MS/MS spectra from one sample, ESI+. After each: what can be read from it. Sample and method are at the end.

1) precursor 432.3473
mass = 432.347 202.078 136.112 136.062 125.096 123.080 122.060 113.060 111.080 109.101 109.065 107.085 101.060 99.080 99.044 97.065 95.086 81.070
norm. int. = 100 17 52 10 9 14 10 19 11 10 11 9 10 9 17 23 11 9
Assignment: Tentative composition C27H46NO3+. (p = 0.65). Retention 531 s.
Annotated peaks: 432.347: precursor | 136.112: C9H14N+ | 122.060: C7H8NO+ | 113.060: C6H9O2+ | 111.080: C7H11O+ | 109.101: C8H13+ | 109.065: C7H9O+ | 107.085: C8H11+ | 101.060: C5H9O2+ | 99.080: C6H11O+ | 99.044: C5H7O2+ | 97.065: C6H9O+ | 95.086: C7H11+ | 81.070: C6H9+

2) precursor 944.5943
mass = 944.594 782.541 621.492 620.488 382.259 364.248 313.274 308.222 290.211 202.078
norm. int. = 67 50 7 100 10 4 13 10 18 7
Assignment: Mass differences fit C6H10O5 to 782.541, C12H20O10 to 620.488. Retention 570 s.

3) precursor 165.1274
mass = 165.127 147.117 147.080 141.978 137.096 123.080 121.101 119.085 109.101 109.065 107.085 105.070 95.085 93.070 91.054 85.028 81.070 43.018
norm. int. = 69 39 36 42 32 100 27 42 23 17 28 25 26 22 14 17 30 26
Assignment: C11H17O+; most likely C11H16O as [M+H]+. No structure assigned. Class: Organooxygen compounds. (p = 0.77). Retention 341 s.
Annotated peaks: 165.127: precursor | 147.117: C11H15+ (H2O lost) | 119.085: C9H11+ (C2H6O lost) | 109.101: C8H13+ (C3H4O lost) | 109.065: C7H9O+ (C4H8 lost) | 107.085: C8H11+ (C3H6O lost) | 105.070: C8H9+ (C3H8O lost) | 95.085: C7H11+ (C4H6O lost) | 93.070: C7H9+ (C4H8O lost) | 91.054: C7H7+ (C4H10O lost) | 81.070: C6H9+ (C5H8O lost) | 43.018: C2H3O+
Chance of each structure for C11H16O [M+H]+: bicyclo[5.3.1]undec-7-en-2-one, O=C1CCCCC2=CCCC1C2 (0.10) | none of these (0.90)

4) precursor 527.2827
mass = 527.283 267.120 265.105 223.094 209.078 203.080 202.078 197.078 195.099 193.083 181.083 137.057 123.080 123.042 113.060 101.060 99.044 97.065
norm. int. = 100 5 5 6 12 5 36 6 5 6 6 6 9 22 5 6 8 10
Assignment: Fragments with one fitting formula: 113.060 C6H9O2+, 101.060 C5H9O2+, 99.044 C5H7O2+, 97.065 C6H9O+. Retention 484 s.

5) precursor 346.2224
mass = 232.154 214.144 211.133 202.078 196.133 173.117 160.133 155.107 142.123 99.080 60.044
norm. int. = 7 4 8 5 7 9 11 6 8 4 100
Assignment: Tentative composition C17H32NO6+. Another ion of the same compound would help confirm this. (p = 0.84). Retention 331 s.
Annotated peaks: 232.154: C11H22NO4+ | 214.144: C11H20NO3+ | 211.133: C12H19O3+ | 196.133: C11H18NO2+ | 173.117: C9H17O3+ | 160.133: C8H18NO2+ | 155.107: C9H15O2+ | 142.123: C8H16NO+ | 99.080: C6H11O+ | 60.044: C2H6NO+

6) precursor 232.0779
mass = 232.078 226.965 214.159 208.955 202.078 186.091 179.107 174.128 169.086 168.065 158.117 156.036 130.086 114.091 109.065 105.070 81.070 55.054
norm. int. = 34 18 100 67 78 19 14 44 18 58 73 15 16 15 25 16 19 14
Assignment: Fragments with one fitting formula: 130.086 C6H12NO2+, 105.070 C8H9+, 81.070 C6H9+, 55.054 C4H7+. Retention 244 s.

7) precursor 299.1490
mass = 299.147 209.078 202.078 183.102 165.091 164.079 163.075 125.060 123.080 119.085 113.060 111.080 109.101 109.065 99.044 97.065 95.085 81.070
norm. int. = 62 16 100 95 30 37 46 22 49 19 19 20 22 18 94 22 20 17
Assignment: C15H23O6+; most likely C15H22O6 as [M+H]+. No structure assigned. (p = 0.87). Retention 297 s.
Annotated peaks: 299.147: precursor | 183.102: C10H15O3+ | 165.091: C10H13O2+ | 163.075: C10H11O2+ | 125.060: C7H9O2+ | 119.085: C9H11+ | 113.060: C6H9O2+ | 111.080: C7H11O+ | 109.101: C8H13+ | 109.065: C7H9O+ | 99.044: C5H7O2+ | 97.065: C6H9O+ | 95.085: C7H11+ | 81.070: C6H9+

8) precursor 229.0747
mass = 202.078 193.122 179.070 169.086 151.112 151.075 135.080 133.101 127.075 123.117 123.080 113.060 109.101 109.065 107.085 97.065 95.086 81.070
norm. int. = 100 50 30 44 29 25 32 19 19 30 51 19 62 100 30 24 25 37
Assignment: Fragments with one fitting formula: 169.086 C9H13O3+, 151.112 C10H15O+, 151.075 C9H11O2+, 135.080 C9H11O+, 127.075 C7H11O2+, 113.060 C6H9O2+, 109.101 C8H13+, 109.065 C7H9O+, 107.085 C8H11+, 97.065 C6H9O+, 95.086 C7H11+, 81.070 C6H9+. Retention 308 s.

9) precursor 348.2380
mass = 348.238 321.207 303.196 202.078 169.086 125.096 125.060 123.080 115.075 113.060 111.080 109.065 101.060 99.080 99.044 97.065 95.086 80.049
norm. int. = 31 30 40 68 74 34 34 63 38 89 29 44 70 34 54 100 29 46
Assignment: Tentative composition C17H34NO6+. Another ion of the same compound would help confirm this. (p = 0.90). Retention 374 s.
Annotated peaks: 348.238: precursor | 169.086: C9H13O3+ | 125.060: C7H9O2+ | 115.075: C6H11O2+ | 113.060: C6H9O2+ | 111.080: C7H11O+ | 109.065: C7H9O+ | 101.060: C5H9O2+ | 99.080: C6H11O+ | 99.044: C5H7O2+ | 97.065: C6H9O+ | 95.086: C7H11+ | 80.049: C5H6N+

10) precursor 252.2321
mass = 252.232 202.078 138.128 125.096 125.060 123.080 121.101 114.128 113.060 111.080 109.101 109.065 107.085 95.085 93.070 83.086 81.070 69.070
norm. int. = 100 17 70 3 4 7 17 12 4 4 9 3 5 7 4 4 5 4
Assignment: C16H30NO+; most likely C16H29NO as [M+H]+. No structure assigned. (p = 0.81). Retention 648 s.
Annotated peaks: 252.232: precursor | 138.128: C9H16N+ | 114.128: C7H16N+ | 111.080: C7H11O+ | 109.101: C8H13+ | 109.065: C7H9O+ | 107.085: C8H11+ | 95.085: C7H11+ | 93.070: C7H9+ | 83.086: C6H11+ | 81.070: C6H9+ | 69.070: C5H9+

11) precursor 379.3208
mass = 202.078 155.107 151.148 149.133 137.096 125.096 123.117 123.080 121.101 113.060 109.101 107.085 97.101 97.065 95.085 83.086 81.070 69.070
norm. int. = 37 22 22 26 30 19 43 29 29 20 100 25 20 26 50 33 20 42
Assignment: Tentative composition C24H43O3+. (p = 0.76). Retention 625 s.
Annotated peaks: 155.107: C9H15O2+ | 151.148: C11H19+ | 149.133: C11H17+ | 113.060: C6H9O2+ | 109.101: C8H13+ | 107.085: C8H11+ | 97.101: C7H13+ | 97.065: C6H9O+ | 95.085: C7H11+ | 83.086: C6H11+ | 81.070: C6H9+ | 69.070: C5H9+

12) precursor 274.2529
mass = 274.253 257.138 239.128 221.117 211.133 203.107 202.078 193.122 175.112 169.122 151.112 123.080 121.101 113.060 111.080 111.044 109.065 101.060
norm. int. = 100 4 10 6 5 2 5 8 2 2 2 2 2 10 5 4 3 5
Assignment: Unknown. Retention 530 s.

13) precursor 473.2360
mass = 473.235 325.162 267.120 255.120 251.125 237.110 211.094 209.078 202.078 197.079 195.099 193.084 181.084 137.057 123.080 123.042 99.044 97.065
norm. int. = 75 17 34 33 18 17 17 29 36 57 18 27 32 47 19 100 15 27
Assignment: Fragments with one fitting formula: 99.044 C5H7O2+, 97.065 C6H9O+. Formula candidates: C21H38NaO10+ 0.34. Retention 473 s.

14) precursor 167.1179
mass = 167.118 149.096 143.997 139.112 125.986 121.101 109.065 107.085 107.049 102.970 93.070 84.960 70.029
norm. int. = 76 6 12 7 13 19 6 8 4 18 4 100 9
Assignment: Tentative composition C9H15N2O+. Much of the strong signal is not assigned to this ion. Retention 241 s.

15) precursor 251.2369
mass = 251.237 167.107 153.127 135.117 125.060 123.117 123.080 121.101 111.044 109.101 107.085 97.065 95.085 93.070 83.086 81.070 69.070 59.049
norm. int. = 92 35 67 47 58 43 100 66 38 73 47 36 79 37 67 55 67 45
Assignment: C17H31O+; most likely C17H30O as [M+H]+. No structure assigned. (p = 0.85). Retention 618 s.
Annotated peaks: 251.237: precursor | 153.127: C10H17O+ (C7H14 lost) | 135.117: C10H15+ | 109.101: C8H13+ | 107.085: C8H11+ | 97.065: C6H9O+ | 95.085: C7H11+ | 93.070: C7H9+ | 83.086: C6H11+ | 81.070: C6H9+ | 69.070: C5H9+ | 59.049: C3H7O+

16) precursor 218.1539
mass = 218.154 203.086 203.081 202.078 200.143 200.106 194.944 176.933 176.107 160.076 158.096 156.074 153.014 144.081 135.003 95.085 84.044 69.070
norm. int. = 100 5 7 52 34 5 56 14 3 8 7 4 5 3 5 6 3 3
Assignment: Tentative composition C14H20NO+. Retention 215 s.

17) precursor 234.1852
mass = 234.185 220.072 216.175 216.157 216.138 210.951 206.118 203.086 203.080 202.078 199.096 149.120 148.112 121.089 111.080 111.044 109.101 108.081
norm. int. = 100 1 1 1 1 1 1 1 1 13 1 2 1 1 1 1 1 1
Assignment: Tentative composition C15H24NO+. Retention 239 s.

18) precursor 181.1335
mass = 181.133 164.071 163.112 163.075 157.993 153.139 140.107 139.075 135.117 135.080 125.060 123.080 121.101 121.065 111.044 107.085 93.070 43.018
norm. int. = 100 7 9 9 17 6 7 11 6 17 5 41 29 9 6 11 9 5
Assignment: Tentative composition C10H17N2O+. (p = 0.77). Retention 278 s.
Annotated peaks: 181.133: precursor | 153.139: C9H17N2+ (CO lost) | 140.107: C8H14NO+ (C2H3N lost) | 135.080: C9H11O+ (CH6N2 lost) | 121.065: C8H9O+ (C2H8N2 lost) | 107.085: C8H11+ (C2H6N2O lost) | 93.070: C7H9+ (C3H8N2O lost) | 43.018: C2H3O+

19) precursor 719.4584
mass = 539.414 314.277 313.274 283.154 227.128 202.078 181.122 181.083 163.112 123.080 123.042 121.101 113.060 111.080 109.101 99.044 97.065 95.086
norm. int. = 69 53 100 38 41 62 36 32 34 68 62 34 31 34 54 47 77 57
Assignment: Fragments with one fitting formula: 163.112 C11H15O+, 113.060 C6H9O2+, 111.080 C7H11O+, 109.101 C8H13+, 99.044 C5H7O2+, 97.065 C6H9O+, 95.086 C7H11+. Retention 626 s.

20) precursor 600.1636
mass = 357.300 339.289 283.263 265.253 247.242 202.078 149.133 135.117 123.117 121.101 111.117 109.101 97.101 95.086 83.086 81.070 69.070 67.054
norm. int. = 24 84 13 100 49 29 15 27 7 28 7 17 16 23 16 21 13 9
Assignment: Fragments with one fitting formula: 149.133 C11H17+, 135.117 C10H15+, 111.117 C8H15+, 109.101 C8H13+, 97.101 C7H13+, 95.086 C7H11+, 83.086 C6H11+, 81.070 C6H9+, 69.070 C5H9+, 67.054 C5H7+. Retention 611 s.

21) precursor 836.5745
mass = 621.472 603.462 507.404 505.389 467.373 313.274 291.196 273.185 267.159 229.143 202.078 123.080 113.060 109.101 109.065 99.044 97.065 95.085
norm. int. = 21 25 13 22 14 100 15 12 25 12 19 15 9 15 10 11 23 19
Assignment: Fragments with one fitting formula: 113.060 C6H9O2+, 109.101 C8H13+, 109.065 C7H9O+, 99.044 C5H7O2+, 97.065 C6H9O+, 95.085 C7H11+. Retention 628 s.

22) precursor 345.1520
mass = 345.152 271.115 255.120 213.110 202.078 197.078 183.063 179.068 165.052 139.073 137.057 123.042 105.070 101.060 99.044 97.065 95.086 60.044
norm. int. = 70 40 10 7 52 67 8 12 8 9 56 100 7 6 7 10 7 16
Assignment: C14H26NaO8+; most likely C14H26O8 as [M+Na]+. No structure assigned. (p = 0.75). Retention 320 s.
Annotated peaks: 345.152: precursor | 271.115: C11H20NaO6+ (C3H6O2 lost) | 255.120: C11H20NaO5+ (C3H6O3 lost) | 213.110: C9H18NaO4+ | 197.078: C8H14NaO4+ | 183.063: C7H12NaO4+ | 179.068: C8H12NaO3+ | 165.052: C7H10NaO3+ | 139.073: C6H12NaO2+ | 137.057: C6H10NaO2+ | 123.042: C5H8NaO2+ | 105.070: C8H9+ | 101.060: C5H9O2+ | 99.044: C5H7O2+ | 97.065: C6H9O+ | 95.086: C7H11+

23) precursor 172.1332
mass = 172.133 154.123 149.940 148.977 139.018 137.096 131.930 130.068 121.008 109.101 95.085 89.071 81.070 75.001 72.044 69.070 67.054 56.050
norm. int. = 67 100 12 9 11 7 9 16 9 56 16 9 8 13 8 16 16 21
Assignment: C9H18NO2+; most likely C9H17NO2 as [M+H]+. No structure assigned. (p = 0.72). Retention 355 s.
Annotated peaks: 172.133: precursor | 154.123: C9H16NO+ (H2O lost) | 109.101: C8H13+ (CH5NO2 lost) | 95.085: C7H11+ (C2H7NO2 lost) | 81.070: C6H9+ (C3H9NO2 lost) | 72.044: C3H6NO+ | 69.070: C5H9+ | 67.054: C5H7+ | 56.050: C3H6N+

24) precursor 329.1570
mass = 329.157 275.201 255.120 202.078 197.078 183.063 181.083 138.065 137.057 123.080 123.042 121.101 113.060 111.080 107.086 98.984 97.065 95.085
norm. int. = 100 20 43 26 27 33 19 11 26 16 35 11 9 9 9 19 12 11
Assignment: C14H26NaO7+; most likely C14H26O7 as [M+Na]+. No structure assigned. (p = 0.79). Retention 437 s.
Annotated peaks: 329.157: precursor | 255.120: C11H20NaO5+ (C3H6O2 lost) | 197.078: C8H14NaO4+ | 183.063: C7H12NaO4+ | 181.083: C8H14NaO3+ | 137.057: C6H10NaO2+ | 123.042: C5H8NaO2+ | 113.060: C6H9O2+ | 111.080: C7H11O+ | 107.086: C8H11+ | 97.065: C6H9O+ | 95.085: C7H11+

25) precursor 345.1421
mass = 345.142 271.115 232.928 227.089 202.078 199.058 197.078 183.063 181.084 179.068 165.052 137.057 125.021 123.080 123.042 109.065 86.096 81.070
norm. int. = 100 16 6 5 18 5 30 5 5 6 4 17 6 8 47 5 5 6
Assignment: Tentative composition C16H22N2NaO5+. Another ion of the same compound would help confirm this. (p = 0.79). Retention 252 s.
Annotated peaks: 345.142: precursor | 227.089: C9H16NaO5+ | 199.058: C7H12NaO5+ | 197.078: C8H14NaO4+ | 183.063: C7H12NaO4+ | 181.084: C8H14NaO3+ | 179.068: C8H12NaO3+ | 165.052: C7H10NaO3+ | 137.057: C6H10NaO2+ | 125.021: C4H6NaO3+ | 123.042: C5H8NaO2+ | 109.065: C7H9O+ | 86.096: C5H12N+ | 81.070: C6H9+

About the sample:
Source given for the study: environmental samples
Preparation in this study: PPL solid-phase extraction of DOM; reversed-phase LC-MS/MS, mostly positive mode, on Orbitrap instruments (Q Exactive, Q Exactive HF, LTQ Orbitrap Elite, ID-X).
Method: laboratory 19
Extract: PPL solid-phase extraction
Material: algae extract
Study: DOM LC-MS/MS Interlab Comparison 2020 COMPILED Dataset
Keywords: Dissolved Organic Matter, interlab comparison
